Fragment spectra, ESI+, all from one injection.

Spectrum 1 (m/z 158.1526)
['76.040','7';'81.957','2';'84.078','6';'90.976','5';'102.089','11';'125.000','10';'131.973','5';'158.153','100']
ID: Ion formula probably C9H20NO+. A better scan would help confirm this. RT 3.4 min.

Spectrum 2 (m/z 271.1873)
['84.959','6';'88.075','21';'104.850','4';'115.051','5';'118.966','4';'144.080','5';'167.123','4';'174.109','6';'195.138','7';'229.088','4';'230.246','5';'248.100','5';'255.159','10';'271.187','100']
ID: No annotation. RT 3.4 min.

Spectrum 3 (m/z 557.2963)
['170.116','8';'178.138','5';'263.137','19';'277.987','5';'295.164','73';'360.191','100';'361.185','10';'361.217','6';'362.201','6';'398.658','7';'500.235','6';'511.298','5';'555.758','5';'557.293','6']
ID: Ion formula probably C29H41N4O7+. (p = 0.59). RT 3.4 min.
Annotated peaks: 557.293 = precursor; 500.235 = C26H34N3O7+; 361.185 = C18H25N4O4+; 295.164 = C15H23N2O4+; 263.137 = C14H19N2O3+; 170.116 = C9H16NO2+

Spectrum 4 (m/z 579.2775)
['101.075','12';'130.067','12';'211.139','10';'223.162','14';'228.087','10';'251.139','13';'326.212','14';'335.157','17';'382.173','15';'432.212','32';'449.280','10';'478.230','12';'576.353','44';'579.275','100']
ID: Ion formula probably C29H40N4NaO7+. Another ion of the same compound would help confirm this. (p = 0.75). RT 3.4 min.
Annotated peaks: 579.275 = precursor; 449.280 = C28H37N2O3+

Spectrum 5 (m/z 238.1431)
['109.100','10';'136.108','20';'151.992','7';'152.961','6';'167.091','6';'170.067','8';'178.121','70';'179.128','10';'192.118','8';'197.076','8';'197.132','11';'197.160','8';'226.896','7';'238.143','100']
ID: C13H20NO3+; most likely C13H19NO3 as [M+H]+. No structure assigned. (p = 0.80). RT 3.4 min.
Annotated peaks: 238.143 = precursor; 179.128 = C11H17NO+•; 178.121 = C11H16NO+; 109.100 = C8H13+

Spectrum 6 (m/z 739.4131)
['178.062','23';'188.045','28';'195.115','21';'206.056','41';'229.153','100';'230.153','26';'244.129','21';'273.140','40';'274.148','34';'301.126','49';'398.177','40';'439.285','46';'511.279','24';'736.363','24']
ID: C37H55N8O8+; most likely C37H54N8O8 as [M+H]+. No structure assigned. A better scan would help confirm this. (p = 0.77). RT 3.4 min.
Annotated peaks: 230.153 = C15H20NO+; 229.153 = C11H21N2O3+; 206.056 = C9H8N3O3+; 195.115 = C15H15+; 188.045 = C9H6N3O2+; 178.062 = C10H10O3+•

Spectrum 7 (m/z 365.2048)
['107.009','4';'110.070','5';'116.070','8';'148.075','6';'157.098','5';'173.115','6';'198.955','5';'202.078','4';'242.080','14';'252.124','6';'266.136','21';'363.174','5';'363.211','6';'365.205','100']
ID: Composition C17H30N2NaO5+; not identified further. Another ion of the same compound would help confirm this. RT 3.5 min.

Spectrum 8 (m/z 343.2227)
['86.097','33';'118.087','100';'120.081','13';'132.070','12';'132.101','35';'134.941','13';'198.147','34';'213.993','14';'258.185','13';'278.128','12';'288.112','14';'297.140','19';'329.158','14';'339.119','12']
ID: Ion formula probably C17H31N2O5+. RT 3.5 min.

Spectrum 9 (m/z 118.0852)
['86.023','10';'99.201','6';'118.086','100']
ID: Ion formula probably C5H12NO2+. A better scan would help confirm this. RT 3.5 min.

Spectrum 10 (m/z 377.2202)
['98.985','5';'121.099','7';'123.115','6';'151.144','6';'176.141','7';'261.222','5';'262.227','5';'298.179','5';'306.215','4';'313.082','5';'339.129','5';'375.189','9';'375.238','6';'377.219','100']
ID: Ion formula probably C22H30N2NaO2+. Another ion of the same compound would help confirm this. RT 3.5 min.

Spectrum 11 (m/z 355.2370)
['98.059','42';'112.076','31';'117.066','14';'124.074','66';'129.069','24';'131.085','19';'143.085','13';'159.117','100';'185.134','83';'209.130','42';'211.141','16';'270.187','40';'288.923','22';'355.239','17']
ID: Ion formula probably C22H31N2O2+. A better scan would help confirm this. RT 3.6 min.

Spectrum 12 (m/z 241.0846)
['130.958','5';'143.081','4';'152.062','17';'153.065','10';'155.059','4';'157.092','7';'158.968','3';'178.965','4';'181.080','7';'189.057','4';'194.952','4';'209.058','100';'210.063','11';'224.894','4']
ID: Composition C15H13O3+; not identified further. A better scan would help confirm this. (p = 0.96). RT 3.6 min.
Annotated peaks: 209.058 = C14H9O2+; 152.062 = C12H8+•

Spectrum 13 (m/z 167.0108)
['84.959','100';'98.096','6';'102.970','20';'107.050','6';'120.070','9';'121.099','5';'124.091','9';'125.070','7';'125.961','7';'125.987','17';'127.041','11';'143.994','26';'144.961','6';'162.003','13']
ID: Likely inorganic or metal-containing ion. (p = 0.80). RT 3.6 min.

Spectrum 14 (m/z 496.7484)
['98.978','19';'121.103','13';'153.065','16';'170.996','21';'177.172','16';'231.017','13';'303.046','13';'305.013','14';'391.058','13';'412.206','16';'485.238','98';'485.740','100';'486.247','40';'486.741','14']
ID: No annotation. RT 3.6 min.

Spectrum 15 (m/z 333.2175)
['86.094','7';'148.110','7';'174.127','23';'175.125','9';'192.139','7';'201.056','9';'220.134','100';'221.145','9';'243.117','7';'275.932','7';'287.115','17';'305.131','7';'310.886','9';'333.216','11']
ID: C19H29N2O3+; most likely C19H28N2O3 as [M+H]+. No structure assigned. RT 3.7 min.

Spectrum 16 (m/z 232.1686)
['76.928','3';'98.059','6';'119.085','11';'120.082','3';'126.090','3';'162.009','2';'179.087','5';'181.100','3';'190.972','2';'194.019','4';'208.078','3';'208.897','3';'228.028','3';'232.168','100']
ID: Ion formula probably C15H22NO+. RT 3.7 min.

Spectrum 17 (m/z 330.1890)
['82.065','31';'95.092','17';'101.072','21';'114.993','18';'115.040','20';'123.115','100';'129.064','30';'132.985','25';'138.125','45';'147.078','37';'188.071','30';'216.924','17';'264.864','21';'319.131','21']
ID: Ion formula probably C16H28NO6+. A better scan would help confirm this. Some main peaks are unassigned, so the spectrum may be mixed. RT 3.7 min.

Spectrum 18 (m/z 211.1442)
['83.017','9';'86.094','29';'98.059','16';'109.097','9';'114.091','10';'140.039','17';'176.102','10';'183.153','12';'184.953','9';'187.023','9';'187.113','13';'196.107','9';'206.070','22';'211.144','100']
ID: Ion formula probably C11H19N2O2+. RT 3.7 min.

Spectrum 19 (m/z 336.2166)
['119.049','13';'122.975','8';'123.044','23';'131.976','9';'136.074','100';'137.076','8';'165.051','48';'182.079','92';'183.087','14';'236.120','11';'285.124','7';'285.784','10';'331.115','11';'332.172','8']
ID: Tentatively C10:0 N-Acyl Tyrosine, CCCCCCCCCC(=O)NC(Cc1ccc(O)cc1)C(=O)O or a related isomer (C19H29NO4, [M+H]+). A better scan would help confirm this. (p = 0.69). RT 3.8 min.
Structure candidates for C19H29NO4 [M+H]+, most likely first: C10:0 N-Acyl Tyrosine, CCCCCCCCCC(=O)NC(Cc1ccc(O)cc1)C(=O)O, p=0.39; other, p=0.61
Annotated peaks: 183.087 = C9H13NO3+•; 182.079 = C9H12NO3+; 136.074 = C8H10NO+; 123.044 = C7H7O2+; 119.049 = C8H7O+

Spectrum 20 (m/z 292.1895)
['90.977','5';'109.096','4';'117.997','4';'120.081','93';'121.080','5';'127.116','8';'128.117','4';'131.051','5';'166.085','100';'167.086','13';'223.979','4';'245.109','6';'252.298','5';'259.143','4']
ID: Tentatively Phe-C8:0, CCCCCCCC(=O)NC(Cc1ccccc1)C(=O)O or a related isomer (C17H25NO3, [M+H]+). A better scan would help confirm this. (p = 0.68). RT 3.8 min.
Structure candidates for C17H25NO3 [M+H]+, most likely first: Phe-C8:0, CCCCCCCC(=O)NC(Cc1ccccc1)C(=O)O, p=0.37; CC(C)CCCCC(=O)NC(Cc1ccccc1)C(=O)O (in silico), p=0.03; other, p=0.60
Annotated peaks: 166.085 = C9H12NO2+; 120.081 = C8H10N+

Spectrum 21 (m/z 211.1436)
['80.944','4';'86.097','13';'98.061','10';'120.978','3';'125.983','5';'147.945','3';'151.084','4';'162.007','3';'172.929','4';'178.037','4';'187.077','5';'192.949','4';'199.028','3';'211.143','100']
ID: C11H19N2O2+; most likely C11H18N2O2 as [M+H]+. No structure assigned. RT 4.3 min.

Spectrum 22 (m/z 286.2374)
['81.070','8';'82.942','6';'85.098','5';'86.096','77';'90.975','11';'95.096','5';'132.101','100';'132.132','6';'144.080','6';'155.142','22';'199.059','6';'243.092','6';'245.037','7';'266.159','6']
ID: Tentatively Leu-C10:0, CCCCCCCCCC(=O)NC(CC(C)C)C(=O)O or a related isomer (C16H31NO3, [M+H]+). A better scan would help confirm this. (p = 0.60). RT 4.4 min.
Structure candidates for C16H31NO3 [M+H]+, most likely first: Leu-C10:0, CCCCCCCCCC(=O)NC(CC(C)C)C(=O)O, p=0.39; 2-(decanoylamino)hexanoic acid, CCCCCCCCCC(=O)NC(CCCC)C(=O)O, p=0.06; 2-(decanoylamino)-3-methylpentanoic acid, CCCCCCCCCC(=O)NC(C(=O)O)C(C)CC (in silico), p=0.04; other, p=0.51
Annotated peaks: 155.142 = C10H19O+; 132.101 = C6H14NO2+; 86.096 = C5H12N+; 81.070 = C6H9+

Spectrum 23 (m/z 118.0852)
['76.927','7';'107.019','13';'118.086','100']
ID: Ion formula probably C5H12NO2+. A better scan would help confirm this. RT 4.5 min.

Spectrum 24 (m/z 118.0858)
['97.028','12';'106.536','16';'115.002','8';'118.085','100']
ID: Composition C5H12NO2+; not identified further. A better scan would help confirm this. RT 4.5 min.

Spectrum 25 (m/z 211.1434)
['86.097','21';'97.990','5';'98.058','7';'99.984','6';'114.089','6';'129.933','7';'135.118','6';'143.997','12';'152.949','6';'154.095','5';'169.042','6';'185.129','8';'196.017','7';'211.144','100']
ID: C11H19N2O2+; most likely C11H18N2O2 as [M+H]+. No structure assigned. RT 4.7 min.

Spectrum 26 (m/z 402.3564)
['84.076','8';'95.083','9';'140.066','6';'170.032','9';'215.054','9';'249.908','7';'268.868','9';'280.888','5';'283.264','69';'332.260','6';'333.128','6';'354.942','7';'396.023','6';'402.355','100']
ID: Ion formula probably C23H48NO4+. A better scan would help confirm this. RT 4.7 min.

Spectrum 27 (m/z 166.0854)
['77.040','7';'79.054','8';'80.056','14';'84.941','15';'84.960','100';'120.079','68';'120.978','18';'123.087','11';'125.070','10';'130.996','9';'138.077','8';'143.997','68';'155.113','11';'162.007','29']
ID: Composition C9H12NO2+; not identified further. Some main peaks are unassigned, so the spectrum may be mixed. RT 5.0 min.

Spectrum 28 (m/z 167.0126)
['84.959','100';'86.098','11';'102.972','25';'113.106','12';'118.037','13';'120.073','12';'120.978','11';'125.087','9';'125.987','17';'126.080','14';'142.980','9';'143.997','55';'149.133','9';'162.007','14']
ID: Likely inorganic or metal-containing ion. (p = 0.80). RT 5.2 min.

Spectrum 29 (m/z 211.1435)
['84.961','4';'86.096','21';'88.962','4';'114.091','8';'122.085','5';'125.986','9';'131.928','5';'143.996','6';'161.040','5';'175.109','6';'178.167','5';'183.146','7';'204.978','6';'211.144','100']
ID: C11H19N2O2+; most likely C11H18N2O2 as [M+H]+. No structure assigned. RT 5.4 min.

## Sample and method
Species named by the depositors: Homo sapiens
Instrument: maXis
Preparation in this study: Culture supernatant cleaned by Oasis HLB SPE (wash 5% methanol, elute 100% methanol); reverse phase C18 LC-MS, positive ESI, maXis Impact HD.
Sample metadata: method: C18 reverse phase, positive ESI, maXis Impact HD; setting: anaerobic; extract: SPE, 100% methanol elution; medium: tryptic soy broth; strain: Propionibacterium acnes HL027PA2; material: culture supernatant
Dataset: HMP cultures full set
Keywords: bacteria, cultures, gut
Repository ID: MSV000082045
